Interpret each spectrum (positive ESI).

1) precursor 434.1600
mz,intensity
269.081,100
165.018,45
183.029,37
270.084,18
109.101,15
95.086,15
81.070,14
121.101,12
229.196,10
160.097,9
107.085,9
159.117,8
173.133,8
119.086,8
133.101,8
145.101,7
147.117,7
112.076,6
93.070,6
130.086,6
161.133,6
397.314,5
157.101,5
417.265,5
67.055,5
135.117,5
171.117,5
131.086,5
Fragments with one fitting formula: 173.133 C13H17+, 161.133 C12H17+, 160.097 C7H14NO3+, 159.117 C12H15+, 157.101 C12H13+, 147.117 C11H15+, 145.101 C11H13+, 133.101 C10H13+, 121.101 C9H13+, 119.086 C9H11+, 109.101 C8H13+, 107.085 C8H11+, 95.086 C7H11+, 93.070 C7H9+, 81.070 C6H9+. Candidate ion formulas, none certain: C17H28N3O8S+ 0.10. It comes off at 3.7 min.

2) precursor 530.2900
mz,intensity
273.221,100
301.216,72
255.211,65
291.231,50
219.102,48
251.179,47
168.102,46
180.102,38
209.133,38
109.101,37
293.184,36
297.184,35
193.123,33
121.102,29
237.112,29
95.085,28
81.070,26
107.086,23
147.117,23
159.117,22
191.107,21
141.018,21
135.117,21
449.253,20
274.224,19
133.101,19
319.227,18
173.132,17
Candidate ion formulas, none certain: C33H40NO5+ 0.56; C25H44N3O7S+ 0.12; C26H45NO8P+ 0.11. Assuming C33H40NO5+: assigned ions: 319.227 C20H31O3+, 301.216 C20H29O2+, 297.184 C20H25O2+, 291.231 C19H31O2+, 273.221 C19H29O+, 255.211 C19H27+, 251.179 C19H23+, 237.112 C13H17O4+, 219.102 C13H15O3+, 209.133 C16H17+, 193.123 C12H17O2+, 191.107 C12H15O2+, 180.102 C10H14NO2+, 173.132 C13H17+, 168.102 C9H14NO2+, 159.117 C12H15+, 147.117 C11H15+, 141.018 C6H5O4+, 135.117 C10H15+, 133.101 C10H13+, 121.102 C9H13+, 109.101 C8H13+, 107.086 C8H11+, 95.085 C7H11+, 81.070 C6H9+. It comes off at 3.9 min.

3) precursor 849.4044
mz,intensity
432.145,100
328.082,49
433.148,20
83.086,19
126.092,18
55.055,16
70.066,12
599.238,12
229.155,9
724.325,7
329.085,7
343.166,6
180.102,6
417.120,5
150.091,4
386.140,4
Fragments with one fitting formula: 83.086 C6H11+, 70.066 C4H8N+, 55.055 C4H7+. It comes off at 3.9 min.

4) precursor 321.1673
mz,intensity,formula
321.167,100,C13H25N2O7+ (precursor)
302.219,13,
274.224,13,
256.214,13,
173.133,12,
275.201,12,
229.159,9,
95.086,8,C7H11+
257.190,7,
121.101,7,C9H13+
159.117,7,C12H15+
109.101,6,C8H13+
107.085,6,C8H11+
161.133,6,C12H17+
81.070,6,C6H9+
133.101,6,C10H13+
119.086,6,C9H11+
149.096,5,C10H13O+
147.118,5,C11H15+
303.195,5,
171.117,5,
174.136,5,
167.107,5,C10H15O2+
123.117,5,C9H15+
177.128,5,C12H17O+
257.155,5,
145.101,4,C11H13+
303.229,4,
Ion formula probably C13H25N2O7+. The call may need more than this one scan. Estimated probability 0.71. It comes off at 3.9 min.

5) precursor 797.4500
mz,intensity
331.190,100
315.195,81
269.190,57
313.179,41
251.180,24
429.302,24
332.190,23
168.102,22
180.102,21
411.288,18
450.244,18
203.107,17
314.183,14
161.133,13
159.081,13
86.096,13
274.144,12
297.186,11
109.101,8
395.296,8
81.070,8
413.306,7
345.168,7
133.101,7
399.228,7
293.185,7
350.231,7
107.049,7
Fragments with one fitting formula: 161.133 C12H17+, 133.101 C10H13+, 109.101 C8H13+, 107.049 C7H7O+, 86.096 C5H12N+, 81.070 C6H9+. It comes off at 4.0 min.

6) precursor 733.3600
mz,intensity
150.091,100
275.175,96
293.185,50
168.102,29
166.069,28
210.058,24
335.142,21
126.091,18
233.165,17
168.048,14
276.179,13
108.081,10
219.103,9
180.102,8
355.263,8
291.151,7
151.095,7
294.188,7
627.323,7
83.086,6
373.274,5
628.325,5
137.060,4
Fragments with one fitting formula: 108.081 C7H10N+, 83.086 C6H11+. It comes off at 4.1 min.

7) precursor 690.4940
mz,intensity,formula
273.221,100,C19H29O+
301.216,60,C20H29O2+
291.231,60,C19H31O2+
354.264,50,C20H36NO4+
353.173,49,
337.237,41,C20H33O4+
319.227,39,C20H31O3+
255.211,37,C19H27+
357.204,34,
193.122,32,C12H17O2+
180.102,31,C10H14NO2+
274.224,19,
359.220,17,
355.189,17,C22H27O4+
149.132,15,C11H17+
354.176,15,
109.101,14,C8H13+
147.117,10,C11H15+
302.219,10,
179.107,10,C11H15O2+
139.112,10,C9H15O+
135.117,10,C10H15+
133.101,9,C10H13+
121.101,9,C9H13+
292.234,8,
320.232,8,
338.241,8,
337.177,8,
Ion formula probably C40H68NO8+. Estimated probability 0.80. It comes off at 4.3 min.

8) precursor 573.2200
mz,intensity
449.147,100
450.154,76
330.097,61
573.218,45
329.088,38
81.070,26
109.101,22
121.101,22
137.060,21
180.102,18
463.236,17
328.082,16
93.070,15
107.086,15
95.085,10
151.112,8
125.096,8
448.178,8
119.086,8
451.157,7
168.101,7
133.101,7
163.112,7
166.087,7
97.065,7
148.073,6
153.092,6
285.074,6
Fragments with one fitting formula: 163.112 C11H15O+, 153.092 C9H13O2+, 133.101 C10H13+, 121.101 C9H13+, 119.086 C9H11+, 109.101 C8H13+, 107.086 C8H11+, 95.085 C7H11+, 93.070 C7H9+, 81.070 C6H9+. It comes off at 4.3 min.

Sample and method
Source: Rattus norvegicus
MS platform: Q Exactive
Sample: material: feces
Dataset: ONR RatStudy
